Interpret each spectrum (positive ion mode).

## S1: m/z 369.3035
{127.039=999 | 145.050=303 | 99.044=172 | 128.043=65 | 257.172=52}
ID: Likely formula C22H40O4 ([M+H]+, ion C22H41O4+). Confidence 0.74. Eluted at 805 s.
Assigned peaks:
- 257.172: C14H25O4+
- 145.050: C6H9O4+
- 127.039: C6H7O3+
- 99.044: C5H7O2+

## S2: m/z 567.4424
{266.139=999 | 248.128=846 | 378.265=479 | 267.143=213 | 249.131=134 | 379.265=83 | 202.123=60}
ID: Tentative composition C32H59N2O6+. This scan alone may not settle the call. Confidence 0.70. Eluted at 830 s.
Assigned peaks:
- 378.265: C22H36NO4+
- 266.139: C14H20NO4+
- 248.128: C14H18NO3+
- 202.123: C13H16NO+

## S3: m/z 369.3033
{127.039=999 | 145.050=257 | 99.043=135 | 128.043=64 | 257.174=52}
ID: Likely formula C22H40O4 ([M+H]+, ion C22H41O4+). Confidence 0.74. Eluted at 808 s.
Assigned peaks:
- 257.174: C14H25O4+
- 145.050: C6H9O4+
- 127.039: C6H7O3+
- 99.043: C5H7O2+

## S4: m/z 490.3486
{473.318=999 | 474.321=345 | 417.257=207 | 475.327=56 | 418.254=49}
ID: Precursor loses NH3 to 473.318. Formula candidates: C24H48N3O7+ (score 0.46, explains 86%). Eluted at 813 s.

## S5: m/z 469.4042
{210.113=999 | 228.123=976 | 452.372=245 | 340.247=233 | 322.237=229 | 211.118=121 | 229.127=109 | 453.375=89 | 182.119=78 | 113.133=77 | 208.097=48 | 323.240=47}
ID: Tentative composition C27H53N2O4+. This scan alone may not settle the call. Confidence 0.73. Eluted at 810 s.
Assigned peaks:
- 452.372: C27H50NO4+ (NH3 lost)
- 340.247: C19H34NO4+
- 228.123: C11H18NO4+
- 210.113: C11H16NO3+
- 208.097: C11H14NO3+
- 182.119: C10H16NO2+
- 113.133: C8H17+

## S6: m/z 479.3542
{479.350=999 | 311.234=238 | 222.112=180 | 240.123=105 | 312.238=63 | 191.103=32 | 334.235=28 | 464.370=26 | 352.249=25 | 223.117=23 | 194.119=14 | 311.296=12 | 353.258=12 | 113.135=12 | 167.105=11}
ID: Tentative composition C30H48NaO3+. Eluted at 827 s.

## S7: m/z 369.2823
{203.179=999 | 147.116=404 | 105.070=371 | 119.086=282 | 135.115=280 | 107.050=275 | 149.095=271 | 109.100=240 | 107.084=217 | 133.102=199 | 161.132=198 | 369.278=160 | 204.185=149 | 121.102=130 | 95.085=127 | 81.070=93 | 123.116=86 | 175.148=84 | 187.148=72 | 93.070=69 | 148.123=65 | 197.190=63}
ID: Tentative composition C25H37O2+. Confidence 0.81. Eluted at 830 s.
Assigned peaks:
- 369.278: C25H37O2+ precursor
- 203.179: C15H23+
- 197.190: C13H25O+
- 187.148: C14H19+
- 175.148: C13H19+
- 161.132: C12H17+
- 149.095: C10H13O+
- 147.116: C11H15+
- 135.115: C10H15+
- 133.102: C10H13+
- 123.116: C9H15+
- 119.086: C9H11+
- 109.100: C8H13+
- 107.084: C8H11+
- 107.050: C7H7O+
- 105.070: C8H9+
- 95.085: C7H11+
- 93.070: C7H9+
- 81.070: C6H9+

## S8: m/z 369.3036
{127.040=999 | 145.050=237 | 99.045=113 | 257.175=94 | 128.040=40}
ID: Likely formula C22H40O4 ([M+H]+, ion C22H41O4+). Confidence 0.73. Eluted at 809 s.
Assigned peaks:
- 257.175: C14H25O4+
- 145.050: C6H9O4+
- 127.040: C6H7O3+
- 99.045: C5H7O2+

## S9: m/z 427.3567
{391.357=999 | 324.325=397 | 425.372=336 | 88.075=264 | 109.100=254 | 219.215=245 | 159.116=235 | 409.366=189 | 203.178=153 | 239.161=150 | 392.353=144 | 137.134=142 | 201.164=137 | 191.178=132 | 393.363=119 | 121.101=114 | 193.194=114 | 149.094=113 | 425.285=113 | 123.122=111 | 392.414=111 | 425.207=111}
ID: Tentative composition C29H47O2+. Eluted at 807 s.

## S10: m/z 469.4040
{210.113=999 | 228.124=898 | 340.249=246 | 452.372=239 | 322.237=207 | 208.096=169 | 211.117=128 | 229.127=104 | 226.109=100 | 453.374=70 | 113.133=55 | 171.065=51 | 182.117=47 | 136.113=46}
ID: Tentative composition C27H53N2O4+. This scan alone may not settle the call. Confidence 0.72. Eluted at 811 s.
Assigned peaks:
- 452.372: C27H50NO4+ (NH3 lost)
- 340.249: C19H34NO4+
- 228.124: C11H18NO4+
- 226.109: C11H16NO4+
- 210.113: C11H16NO3+
- 208.096: C11H14NO3+
- 182.117: C10H16NO2+
- 171.065: C8H11O4+
- 136.113: C9H14N+
- 113.133: C8H17+

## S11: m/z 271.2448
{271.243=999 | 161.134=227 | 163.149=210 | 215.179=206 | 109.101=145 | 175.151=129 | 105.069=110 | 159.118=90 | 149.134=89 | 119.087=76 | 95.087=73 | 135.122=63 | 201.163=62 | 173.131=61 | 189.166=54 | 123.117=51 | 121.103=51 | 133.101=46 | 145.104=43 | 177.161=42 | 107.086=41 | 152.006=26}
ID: Tentative composition C20H31+. Confidence 0.80. Eluted at 827 s.
Assigned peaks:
- 271.243: C20H31+ precursor
- 215.179: C16H23+ (C4H8 lost)
- 201.163: C15H21+ (C5H10 lost)
- 177.161: C13H21+ (C7H10 lost)
- 173.131: C13H17+ (C7H14 lost)
- 163.149: C12H19+
- 161.134: C12H17+
- 133.101: C10H13+
- 123.117: C9H15+
- 119.087: C9H11+
- 109.101: C8H13+
- 107.086: C8H11+
- 105.069: C8H9+
- 95.087: C7H11+

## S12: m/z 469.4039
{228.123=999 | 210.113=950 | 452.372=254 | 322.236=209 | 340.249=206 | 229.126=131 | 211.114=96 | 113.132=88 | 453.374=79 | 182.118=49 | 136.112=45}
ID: Tentative composition C27H53N2O4+. This scan alone may not settle the call. Confidence 0.72. Eluted at 809 s.
Assigned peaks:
- 452.372: C27H50NO4+ (NH3 lost)
- 340.249: C19H34NO4+
- 228.123: C11H18NO4+
- 210.113: C11H16NO3+
- 182.118: C10H16NO2+
- 136.112: C9H14N+
- 113.132: C8H17+

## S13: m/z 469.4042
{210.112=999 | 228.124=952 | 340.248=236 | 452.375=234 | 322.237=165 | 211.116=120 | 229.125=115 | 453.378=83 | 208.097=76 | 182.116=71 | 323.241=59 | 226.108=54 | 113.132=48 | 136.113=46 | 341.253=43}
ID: Tentative composition C27H53N2O4+. This scan alone may not settle the call. Confidence 0.73. Eluted at 810 s.
Assigned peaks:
- 452.375: C27H50NO4+ (NH3 lost)
- 340.248: C19H34NO4+
- 228.124: C11H18NO4+
- 226.108: C11H16NO4+
- 210.112: C11H16NO3+
- 208.097: C11H14NO3+
- 182.116: C10H16NO2+
- 136.113: C9H14N+
- 113.132: C8H17+

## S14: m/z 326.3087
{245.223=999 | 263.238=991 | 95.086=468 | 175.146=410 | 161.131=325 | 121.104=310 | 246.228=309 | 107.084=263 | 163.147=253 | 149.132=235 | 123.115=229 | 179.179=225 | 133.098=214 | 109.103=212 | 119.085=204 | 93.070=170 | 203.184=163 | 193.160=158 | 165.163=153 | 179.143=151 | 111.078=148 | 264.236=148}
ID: Tentative composition C20H40NO2+. This scan alone may not settle the call. Confidence 0.73. Eluted at 808 s.
Assigned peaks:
- 263.238: C18H31O+ (C2H9NO lost)
- 245.223: C18H29+ (C2H11NO2 lost)
- 179.179: C13H23+
- 179.143: C12H19O+
- 175.146: C13H19+
- 165.163: C12H21+
- 163.147: C12H19+
- 161.131: C12H17+
- 123.115: C9H15+
- 119.085: C9H11+
- 107.084: C8H11+
- 95.086: C7H11+
- 93.070: C7H9+

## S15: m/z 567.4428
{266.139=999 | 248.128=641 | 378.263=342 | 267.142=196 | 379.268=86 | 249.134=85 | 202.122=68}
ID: Tentative composition C32H59N2O6+. This scan alone may not settle the call. Confidence 0.69. Eluted at 829 s.
Assigned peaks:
- 378.263: C22H36NO4+
- 266.139: C14H20NO4+
- 248.128: C14H18NO3+
- 202.122: C13H16NO+

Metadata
Source given for the study: eudicotyledons
Mass spectrometer: Maxis II q-TOF
Preparation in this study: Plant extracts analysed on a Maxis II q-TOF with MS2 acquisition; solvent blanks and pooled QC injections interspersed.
Material: stem
Dataset: Various plant parts
